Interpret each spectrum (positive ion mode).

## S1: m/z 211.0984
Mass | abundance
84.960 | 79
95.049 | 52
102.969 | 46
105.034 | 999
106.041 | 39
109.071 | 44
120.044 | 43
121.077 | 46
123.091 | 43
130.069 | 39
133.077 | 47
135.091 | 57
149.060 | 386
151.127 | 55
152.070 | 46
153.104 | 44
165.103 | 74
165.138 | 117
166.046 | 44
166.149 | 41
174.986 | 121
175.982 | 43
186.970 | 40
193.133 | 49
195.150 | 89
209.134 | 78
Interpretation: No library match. No confident formula. Low-mass fragments fit 135.091 C8H11N2+, 95.049 C6H7O+. RT = 0.5 min

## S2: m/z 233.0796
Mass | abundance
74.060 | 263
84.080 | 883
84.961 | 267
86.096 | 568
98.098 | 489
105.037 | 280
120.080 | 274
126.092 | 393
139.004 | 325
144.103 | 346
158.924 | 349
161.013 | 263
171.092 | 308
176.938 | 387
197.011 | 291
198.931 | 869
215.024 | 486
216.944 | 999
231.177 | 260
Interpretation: Likely inorganic or metal-containing ion. This scan alone may not settle the call. RT = 0.6 min

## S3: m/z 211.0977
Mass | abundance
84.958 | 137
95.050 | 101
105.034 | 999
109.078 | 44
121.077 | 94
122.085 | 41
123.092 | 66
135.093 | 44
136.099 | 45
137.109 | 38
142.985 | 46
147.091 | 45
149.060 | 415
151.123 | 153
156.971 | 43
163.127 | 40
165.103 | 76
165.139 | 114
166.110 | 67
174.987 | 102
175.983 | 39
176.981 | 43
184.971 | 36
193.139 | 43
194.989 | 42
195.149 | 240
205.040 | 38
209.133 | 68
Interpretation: Tentative composition C11H15O4+. RT = 0.6 min.
Structure candidates for C11H14O4 [M+H]+, most likely first: 2-(2-Hydroxyethoxy)ethyl benzoate, O=C(OCCOCCO)c1ccccc1 (0.15); none of these (0.85)
Peaks: 95.050 C6H7O+ (loss of C5H8O3); 105.034 C7H5O+ (loss of C4H10O3); 149.060 C9H9O2+ (loss of C2H6O2)

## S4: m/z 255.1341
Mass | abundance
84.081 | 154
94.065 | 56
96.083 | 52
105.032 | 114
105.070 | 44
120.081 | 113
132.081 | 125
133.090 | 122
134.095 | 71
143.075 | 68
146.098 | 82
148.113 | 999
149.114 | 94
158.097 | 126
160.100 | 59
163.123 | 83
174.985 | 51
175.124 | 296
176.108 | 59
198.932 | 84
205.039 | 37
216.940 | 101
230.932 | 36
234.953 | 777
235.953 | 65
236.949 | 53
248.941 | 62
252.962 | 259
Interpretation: Tentative composition C12H19N2O4+. This scan alone may not settle the call. RT = 0.8 min.
Peaks: 84.081 C5H10N+ (loss of C7H9NO4); 94.065 C6H8N+ (loss of C6H11NO4); 105.070 C8H9+ (loss of C4H10N2O4); 120.081 C8H10N+ (loss of C4H9NO4); 132.081 C9H10N+ (loss of C3H9NO4); 133.090 C9H11N+•; 148.113 C10H14N+ (loss of C2H5NO4); 158.097 C11H12N+ (loss of CH7NO4); 163.123 C10H15N2+ (loss of C2H4O4); 175.124 C11H15N2+ (loss of CH4O4); 176.108 C11H14NO+ (loss of CH5NO3)

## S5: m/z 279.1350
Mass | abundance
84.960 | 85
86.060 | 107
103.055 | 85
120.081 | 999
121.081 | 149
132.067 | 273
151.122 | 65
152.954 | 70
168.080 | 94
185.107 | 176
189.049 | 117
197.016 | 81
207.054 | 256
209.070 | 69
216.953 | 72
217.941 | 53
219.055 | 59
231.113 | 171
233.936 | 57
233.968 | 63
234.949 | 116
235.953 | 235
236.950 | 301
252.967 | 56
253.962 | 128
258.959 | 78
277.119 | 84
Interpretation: Tentative composition C14H19N2O4+. Class: Carboxylic acids and derivatives. RT = 0.8 min.
Structure candidates for C14H18N2O4 [M+H]+, most likely first: NC(Cc1ccccc1)C(=O)N1CC(O)CC1C(=O)O (0.34); none of these (0.66)
Peaks: 86.060 C4H8NO+ (loss of C10H11NO3); 120.081 C8H10N+ (loss of C6H9NO4); 151.122 C9H15N2+ (loss of C5H4O4); 185.107 C12H13N2+ (loss of C2H6O4); 207.054 C10H9NO4+•; 231.113 C13H15N2O2+ (loss of CH4O2)

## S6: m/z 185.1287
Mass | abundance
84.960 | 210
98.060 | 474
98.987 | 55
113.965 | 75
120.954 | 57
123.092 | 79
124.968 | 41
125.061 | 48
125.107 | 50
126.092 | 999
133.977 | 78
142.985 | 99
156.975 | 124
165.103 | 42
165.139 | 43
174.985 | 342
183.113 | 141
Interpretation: Likely N-[3-(2-oxopyrrolidin-1-yl)propyl]acetamide, CC(=O)NCCCN1CCCC1=O (C9H16N2O2, [M+H]+). RT = 0.7 min.
Structure candidates for C9H16N2O2 [M+H]+, most likely first: N-[3-(2-oxopyrrolidin-1-yl)propyl]acetamide, CC(=O)NCCCN1CCCC1=O (0.72); none of these (0.28)
Peaks: 98.060 C5H8NO+ (loss of C4H9NO); 123.092 C7H11N2+ (loss of C2H6O2); 125.061 C7H9O2+ (loss of C2H8N2); 125.107 C7H13N2+ (loss of C2H4O2); 126.092 C7H12NO+ (*CCCN1CCCC1=O)

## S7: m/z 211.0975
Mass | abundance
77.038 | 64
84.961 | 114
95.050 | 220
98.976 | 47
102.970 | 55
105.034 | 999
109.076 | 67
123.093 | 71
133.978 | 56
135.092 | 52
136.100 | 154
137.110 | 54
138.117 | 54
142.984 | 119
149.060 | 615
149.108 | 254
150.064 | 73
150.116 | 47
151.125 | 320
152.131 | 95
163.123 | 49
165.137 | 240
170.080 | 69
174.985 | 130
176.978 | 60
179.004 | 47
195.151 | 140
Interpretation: Ion C11H15O4+, likely [M+H]+ of C11H14O4; structure open. Class: Benzene and substituted derivatives. RT = 0.7 min.
Structure candidates for C11H14O4 [M+H]+, most likely first: 2-(2-Hydroxyethoxy)ethyl benzoate, O=C(OCCOCCO)c1ccccc1 (0.34); 2-(1-hydroxyethoxy)ethyl benzoate, CC(O)OCCOC(=O)c1ccccc1 (0.04); none of these (0.62)
Peaks: 77.038 C6H5+ (loss of C5H10O4); 95.050 C6H7O+ (loss of C5H8O3); 105.034 C7H5O+ (loss of C4H10O3); 149.060 C9H9O2+ (loss of C2H6O2)

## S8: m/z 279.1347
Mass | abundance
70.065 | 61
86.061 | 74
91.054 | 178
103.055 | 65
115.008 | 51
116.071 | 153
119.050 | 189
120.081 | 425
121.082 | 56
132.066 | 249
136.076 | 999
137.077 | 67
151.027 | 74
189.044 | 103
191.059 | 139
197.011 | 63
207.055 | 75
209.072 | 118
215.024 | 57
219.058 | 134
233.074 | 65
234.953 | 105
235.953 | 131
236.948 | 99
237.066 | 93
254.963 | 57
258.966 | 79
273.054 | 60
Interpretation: [M+H]+ of C14H18N2O4; a weak lead is tyrosyl-proline, NC(Cc1ccc(O)cc1)C(=O)N1CCCC1C(=O)O or something close to it. Class: Carboxylic acids and derivatives. RT = 0.7 min.
Structure candidates for C14H18N2O4 [M+H]+, most likely first: tyrosyl-proline, NC(Cc1ccc(O)cc1)C(=O)N1CCCC1C(=O)O (0.63); NC(Cc1ccccc1)C(=O)N1CC(O)CC1C(=O)O (0.04); none of these (0.33)
Peaks: 70.065 C4H8N+; 86.061 C4H8NO+ (loss of C10H11NO3); 91.054 C7H7+ (loss of C7H12N2O4); 103.055 C8H7+ (loss of C6H12N2O4); 116.071 C5H10NO2+ (loss of C9H9NO2); 119.050 C8H7O+ (loss of C6H12N2O3); 120.081 C8H10N+ (loss of C6H9NO4); 132.066 C5H10NO3+ (loss of C9H9NO); 136.076 C8H10NO+ (loss of C6H9NO3); 191.059 C10H9NO3+•; 209.072 C13H9N2O+ (loss of CH10O3)

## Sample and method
Sample origin: Homo sapiens
Mass spectrometer: impact
Method: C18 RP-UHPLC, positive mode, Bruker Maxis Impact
Material: Stool
Title: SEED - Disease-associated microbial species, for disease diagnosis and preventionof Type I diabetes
